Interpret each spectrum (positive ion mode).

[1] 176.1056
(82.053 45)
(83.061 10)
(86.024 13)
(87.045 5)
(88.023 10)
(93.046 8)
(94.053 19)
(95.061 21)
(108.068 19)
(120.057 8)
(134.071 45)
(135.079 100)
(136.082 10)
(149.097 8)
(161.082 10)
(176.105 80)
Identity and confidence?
Ion formula probably C9H15NNaO+. Another ion of the same compound would help confirm this. tR 4 s.

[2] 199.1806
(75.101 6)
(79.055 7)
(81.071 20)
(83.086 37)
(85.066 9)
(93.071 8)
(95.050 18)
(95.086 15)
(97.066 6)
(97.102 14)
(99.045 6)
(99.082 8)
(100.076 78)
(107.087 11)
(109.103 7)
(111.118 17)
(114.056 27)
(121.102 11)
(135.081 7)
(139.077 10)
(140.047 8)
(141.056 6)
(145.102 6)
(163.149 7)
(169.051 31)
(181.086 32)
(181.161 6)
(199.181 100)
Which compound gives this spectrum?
Ion formula probably C11H23N2O+. Another ion of the same compound would help confirm this. tR 9 s.

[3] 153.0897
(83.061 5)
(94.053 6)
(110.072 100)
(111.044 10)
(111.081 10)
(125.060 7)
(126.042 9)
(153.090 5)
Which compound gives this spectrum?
Assigned ions: 125.060 C7H9O2+, 111.081 C7H11O+, 111.044 C6H7O2+. Ion C9H13O2+, likely [M+H]+ of C9H12O2; structure open. tR 10 s.

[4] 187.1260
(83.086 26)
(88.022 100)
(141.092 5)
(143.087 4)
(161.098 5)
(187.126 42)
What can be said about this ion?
Main product ions: 88.022 C3H6NS+, 83.086 C6H11+. Tentatively 3-cyclohexyl-1,1-dimethylthiourea, CN(C)C(=S)NC1CCCCC1 (C9H18N2S, [M+H]+). (p = 0.65). tR 14 s.
Ranked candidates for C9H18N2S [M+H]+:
  65% 3-cyclohexyl-1,1-dimethylthiourea, CN(C)C(=S)NC1CCCCC1
  35% other

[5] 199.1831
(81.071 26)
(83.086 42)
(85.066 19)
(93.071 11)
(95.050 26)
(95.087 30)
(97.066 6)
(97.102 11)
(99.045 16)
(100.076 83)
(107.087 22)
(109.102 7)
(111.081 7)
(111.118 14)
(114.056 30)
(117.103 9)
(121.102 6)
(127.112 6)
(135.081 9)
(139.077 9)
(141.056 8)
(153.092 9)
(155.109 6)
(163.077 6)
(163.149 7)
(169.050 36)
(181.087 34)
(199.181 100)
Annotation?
Small ions: 117.103 C5H13N2O+, 111.118 C8H15+, 109.102 C8H13+, 97.102 C7H13+, 97.066 C6H9O+. No confident formula. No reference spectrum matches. tR 24 s.

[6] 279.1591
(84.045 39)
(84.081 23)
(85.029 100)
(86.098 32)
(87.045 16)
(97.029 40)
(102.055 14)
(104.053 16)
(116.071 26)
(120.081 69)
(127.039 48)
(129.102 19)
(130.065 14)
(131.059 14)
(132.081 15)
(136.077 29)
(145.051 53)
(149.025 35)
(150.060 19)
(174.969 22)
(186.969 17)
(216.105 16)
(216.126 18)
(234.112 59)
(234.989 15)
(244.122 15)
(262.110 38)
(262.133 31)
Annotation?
Precursor loses NH3 to 262.133, H2O + NH3 to 244.122. Small ions: 120.081 C8H10N+, 116.071 C5H10NO2+, 97.029 C5H5O2+, 85.029 C4H5O2+, 84.045 C4H6NO+. No confident formula. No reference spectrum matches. tR 30 s.

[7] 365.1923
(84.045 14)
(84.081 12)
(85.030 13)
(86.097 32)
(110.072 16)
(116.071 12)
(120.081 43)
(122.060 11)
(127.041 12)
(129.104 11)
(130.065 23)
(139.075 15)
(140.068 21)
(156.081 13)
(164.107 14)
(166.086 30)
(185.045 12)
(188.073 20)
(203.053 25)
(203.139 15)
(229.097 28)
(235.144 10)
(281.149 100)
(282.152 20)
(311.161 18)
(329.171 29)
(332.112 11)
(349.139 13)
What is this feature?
Precursor loses 2 H2O to 329.171, 3 H2O to 311.161, C6H10O5 to 203.139. Small ions: 156.081 C11H10N+, 130.065 C9H8N+, 120.081 C8H10N+, 86.097 C5H12N+, 84.045 C4H6NO+. Ranked ion formulas (unconfirmed): C16H33N2O3S2+ (score 0.11, explains 73%). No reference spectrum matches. tR 32 s.

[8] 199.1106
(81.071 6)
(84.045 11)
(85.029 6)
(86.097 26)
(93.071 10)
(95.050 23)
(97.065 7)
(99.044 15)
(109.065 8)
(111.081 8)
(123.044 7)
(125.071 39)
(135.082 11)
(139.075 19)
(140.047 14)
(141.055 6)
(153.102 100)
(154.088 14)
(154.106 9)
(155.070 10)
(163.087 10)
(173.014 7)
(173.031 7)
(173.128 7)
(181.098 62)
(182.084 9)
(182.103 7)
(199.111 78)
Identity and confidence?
Small ions: 111.081 C7H11O+, 109.065 C7H9O+, 97.065 C6H9O+, 95.050 C6H7O+. No confident formula. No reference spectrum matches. tR 32 s.

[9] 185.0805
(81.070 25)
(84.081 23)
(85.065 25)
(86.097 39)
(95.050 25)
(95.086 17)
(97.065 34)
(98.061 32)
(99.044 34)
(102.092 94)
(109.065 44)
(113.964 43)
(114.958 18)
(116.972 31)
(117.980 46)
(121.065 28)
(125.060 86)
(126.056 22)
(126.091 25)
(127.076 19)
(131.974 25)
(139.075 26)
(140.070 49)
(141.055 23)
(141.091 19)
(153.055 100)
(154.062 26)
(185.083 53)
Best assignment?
Precursor loses CH4O to 153.055, CH2O2 to 139.075, C2H4O2 to 125.060, CH2O2 + H2O to 121.065. Small ions: 121.065 C8H9O+, 109.065 C7H9O+, 99.044 C5H7O2+, 97.065 C6H9O+, 81.070 C6H9+. No confident formula. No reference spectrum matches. tR 32 s.

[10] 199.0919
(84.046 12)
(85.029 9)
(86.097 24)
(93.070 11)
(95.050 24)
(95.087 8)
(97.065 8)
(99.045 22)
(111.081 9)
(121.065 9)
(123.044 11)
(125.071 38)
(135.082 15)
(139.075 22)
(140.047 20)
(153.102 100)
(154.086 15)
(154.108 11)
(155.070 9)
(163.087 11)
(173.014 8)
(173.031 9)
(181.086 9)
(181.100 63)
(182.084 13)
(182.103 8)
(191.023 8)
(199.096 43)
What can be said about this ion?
Small ions: 121.065 C8H9O+, 111.081 C7H11O+, 95.050 C6H7O+, 93.070 C7H9+, 86.097 C5H12N+. No confident formula. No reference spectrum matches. tR 32 s.

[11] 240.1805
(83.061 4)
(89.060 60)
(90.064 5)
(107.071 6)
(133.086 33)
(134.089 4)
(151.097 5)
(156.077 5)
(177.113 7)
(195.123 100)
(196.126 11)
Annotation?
Precursor loses C2H7N to 195.123. Main product ions: 195.123 C8H19O5+, 89.060 C4H9O2+. [M+NH4]+ of C10H22O5, probably 3,6,9,12-Tetraoxatetradecan-1-ol, CCOCCOCCOCCOCCO. Likely class: Organooxygen compounds. (p = 0.72). tR 34 s.
Ranked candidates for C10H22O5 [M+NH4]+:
  72% 3,6,9,12-Tetraoxatetradecan-1-ol, CCOCCOCCOCCOCCO
  28% other

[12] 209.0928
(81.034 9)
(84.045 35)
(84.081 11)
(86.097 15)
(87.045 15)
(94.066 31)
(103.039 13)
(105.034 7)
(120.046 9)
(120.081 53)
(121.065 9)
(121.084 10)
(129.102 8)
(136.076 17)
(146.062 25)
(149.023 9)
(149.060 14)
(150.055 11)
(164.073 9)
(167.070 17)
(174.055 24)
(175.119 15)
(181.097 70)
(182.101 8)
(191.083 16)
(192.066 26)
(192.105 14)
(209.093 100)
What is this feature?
Precursor loses NH3 to 192.066, H2O to 191.083, CO to 181.097, H2O + NH3 to 174.055. Ion formula probably C10H13N2O3+. This scan alone may not settle the call. (p = 0.76). tR 34 s.
Ranked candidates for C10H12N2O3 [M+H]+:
  41% Allobarbital, C=CCC1(CC=C)C(=O)NC(=O)NC1=O
  59% other

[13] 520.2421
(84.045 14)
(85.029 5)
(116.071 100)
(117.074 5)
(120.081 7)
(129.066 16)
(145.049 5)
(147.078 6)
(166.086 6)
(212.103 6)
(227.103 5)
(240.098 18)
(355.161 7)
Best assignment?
Assigned ions: 240.098 C10H14N3O4+, 116.071 C5H10NO2+. Ion C24H34N5O8+, likely [M+H]+ of C24H33N5O8; structure open. (p = 0.74). tR 35 s.

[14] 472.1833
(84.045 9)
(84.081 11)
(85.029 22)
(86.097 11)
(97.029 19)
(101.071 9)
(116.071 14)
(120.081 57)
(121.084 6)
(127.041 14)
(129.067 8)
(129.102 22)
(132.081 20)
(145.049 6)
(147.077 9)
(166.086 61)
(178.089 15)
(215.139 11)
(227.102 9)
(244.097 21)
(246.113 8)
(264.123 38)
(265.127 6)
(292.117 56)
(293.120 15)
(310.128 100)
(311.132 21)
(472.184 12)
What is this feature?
Ion formula probably C21H30NO11+. Another ion of the same compound would help confirm this. (p = 0.56). tR 35 s.

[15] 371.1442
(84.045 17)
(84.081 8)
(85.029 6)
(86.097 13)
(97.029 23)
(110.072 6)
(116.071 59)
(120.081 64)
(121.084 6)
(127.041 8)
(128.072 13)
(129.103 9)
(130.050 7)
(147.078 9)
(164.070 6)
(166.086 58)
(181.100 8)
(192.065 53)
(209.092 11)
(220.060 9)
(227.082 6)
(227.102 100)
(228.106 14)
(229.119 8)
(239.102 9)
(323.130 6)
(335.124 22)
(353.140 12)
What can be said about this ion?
Precursor loses 2 H2O to 335.124, C6H10O5 to 209.092. Peaks explained: 227.102 C10H15N2O4+, 192.065 C10H10NO3+, 166.086 C9H12NO2+, 120.081 C8H10N+, 116.071 C5H10NO2+, 97.029 C5H5O2+. Ion formula probably C16H23N2O8+. (p = 0.50). tR 35 s.

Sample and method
Source given for the study: environmental samples
MS platform: Q-Exactive
Preparation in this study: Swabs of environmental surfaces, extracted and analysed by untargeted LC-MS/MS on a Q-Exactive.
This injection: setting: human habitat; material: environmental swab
Dataset: MS Human Habitat Group 2
